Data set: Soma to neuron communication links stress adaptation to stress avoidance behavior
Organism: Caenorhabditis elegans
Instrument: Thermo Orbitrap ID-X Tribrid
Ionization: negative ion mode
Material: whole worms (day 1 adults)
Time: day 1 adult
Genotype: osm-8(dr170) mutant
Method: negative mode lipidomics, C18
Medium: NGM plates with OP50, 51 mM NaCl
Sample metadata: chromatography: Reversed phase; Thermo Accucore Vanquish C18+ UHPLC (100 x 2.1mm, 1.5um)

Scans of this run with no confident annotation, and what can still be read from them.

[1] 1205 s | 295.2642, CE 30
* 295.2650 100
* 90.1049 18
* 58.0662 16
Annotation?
Tentative composition C19H35O2-. Possibly formed in the source. The spectrum may be mixed.

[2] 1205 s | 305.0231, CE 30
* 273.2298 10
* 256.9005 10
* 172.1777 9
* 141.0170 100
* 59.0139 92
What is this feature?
Reads as salt cluster ion (C8H12O8Na3-). Estimated probability 0.96. The spectrum may be mixed.

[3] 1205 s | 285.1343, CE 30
* 256.8491 13
* 203.0319 28
* 168.9825 13
* 121.0291 100 C7H5O2-
* 80.1139 14
* 59.0139 74 C2H3O2-
What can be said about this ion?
Tentative composition C14H21O6-. Estimated probability 0.55. The spectrum may be mixed.

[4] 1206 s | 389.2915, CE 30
* 59.0138 100 C2H3O2-
Identity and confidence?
Ion formula C21H41O6-; adduct and structure open. A better scan would help confirm this. Estimated probability 0.95. The spectrum may be mixed.

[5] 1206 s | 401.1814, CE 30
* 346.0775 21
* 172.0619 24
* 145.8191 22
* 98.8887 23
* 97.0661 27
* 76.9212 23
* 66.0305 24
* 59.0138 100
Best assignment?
Tentative composition C19H29O9-. Some main peaks are unassigned, so the spectrum may be mixed. The spectrum may be mixed.

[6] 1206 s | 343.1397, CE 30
* 283.2656 37
* 112.9856 49
* 87.0089 32 C3H3O3-
* 59.0140 100 C2H3O2-
Annotation?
Tentative composition C16H23O8-. Estimated probability 0.64. The spectrum may be mixed.

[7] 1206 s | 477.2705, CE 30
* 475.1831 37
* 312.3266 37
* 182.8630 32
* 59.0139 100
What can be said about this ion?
Tentative composition C23H41O10-. A better scan would help confirm this. The spectrum may be mixed.

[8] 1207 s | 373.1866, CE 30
* 317.8427 23
* 113.0610 25 C6H9O2-
* 112.9848 19
* 87.0089 37 C3H3O3-
* 61.9884 69
* 59.0139 100 C2H3O2-
* 57.0346 26 C3H5O-
Annotation?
Ion formula C18H29O8-; adduct and structure open. A better scan would help confirm this. Estimated probability 0.91.

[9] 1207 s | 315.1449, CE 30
* 315.1441 30 C15H23O7- (precursor)
* 255.2311 20
* 93.0186 20 C2H5O4-
* 87.0088 17 C3H3O3-
* 59.0138 100 C2H3O2-
* 57.0345 19 C3H5O-
Best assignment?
Ion formula C15H23O7-; adduct and structure open. A better scan would help confirm this. Estimated probability 0.93.

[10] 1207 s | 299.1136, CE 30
* 239.1605 25
* 217.0020 100
* 87.0086 35 C3H3O3-
* 59.0138 98 C2H3O2-
Identity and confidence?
Tentative composition C14H19O7-. A better scan would help confirm this. Estimated probability 0.87. The spectrum may be mixed.

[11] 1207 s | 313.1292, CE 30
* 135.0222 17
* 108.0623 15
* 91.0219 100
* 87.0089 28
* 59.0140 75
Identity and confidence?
Ion formula C15H21O7-; adduct and structure open. This ion alone may not settle the call. The spectrum may be mixed.

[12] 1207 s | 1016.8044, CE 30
* 1016.8120 26 C61H111NO8P- (precursor)
* 980.5834 10
* 730.5793 15
* 303.2335 100 C20H31O2-
* 134.0458 10 C4H8NO4-
Identity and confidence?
Ion C61H111NO8P-, likely [M-H]- of C61H112NO8P; structure open. Class: Glycerophospholipids. Estimated probability 0.72.
Chance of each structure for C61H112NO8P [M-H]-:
- 0.06 CCC=CCC=CCC=CCC=CCCCCCCC(=O)OC(COC=CCCCCCCCCCCCCCCCCCCCC)COP(=O)(O)OCCNC(=O)CCCCCCCCCCCCC
- 0.05 CCC=CCC=CCC=CCC=CCCCCCCC(=O)OC(COC=CCCCCCCCCCCCCCCCCCCCCCC)COP(=O)(O)OCCNC(=O)CCCCCCCCCCC
- 0.05 CCC=CCC=CCC=CCC=CCCCCCCC(=O)OC(COC=CCCCCCCCCCCCCCCCCCCCCCCCCCCCC)COP(=O)(O)OCCNC(=O)CCCCC
- 0.05 CCC=CCC=CCC=CCC=CCCCCCCC(=O)OC(COC=CCCCCCCCCCCCCCCCCCCCCCCCC)COP(=O)(O)OCCNC(=O)CCCCCCCCC
- 0.05 CCC=CCC=CCC=CCC=CCCCCCCC(=O)OC(COC=CCCCCCCCCCCCCCCCCCC)COP(=O)(O)OCCNC(=O)CCCCCCCCCCCCCCC
- 0.74 other

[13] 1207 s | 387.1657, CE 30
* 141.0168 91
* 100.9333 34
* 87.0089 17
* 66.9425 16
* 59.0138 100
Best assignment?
Tentative composition C18H27O9-. A better scan would help confirm this. The spectrum may be mixed.

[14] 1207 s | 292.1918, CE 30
* 248.2036 51
* 193.1608 67
* 89.9230 19
* 61.9884 100
* 59.0139 38 C2H3O2-
What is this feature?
Tentative composition C17H26NO3-. A better scan would help confirm this. Estimated probability 0.78.

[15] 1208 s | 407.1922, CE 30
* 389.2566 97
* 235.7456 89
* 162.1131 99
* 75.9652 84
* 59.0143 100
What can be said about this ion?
Tentative composition C18H31O10-. A better scan would help confirm this. Some main peaks are unassigned, so the spectrum may be mixed.

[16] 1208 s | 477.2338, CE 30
* 407.3214 31
* 228.8621 27
* 97.0664 29 C6H9O-
* 59.0139 100 C2H3O2-
* 57.0347 32 C3H5O-
Annotation?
Tentative composition C22H37O11-. Estimated probability 0.77. The spectrum may be mixed.
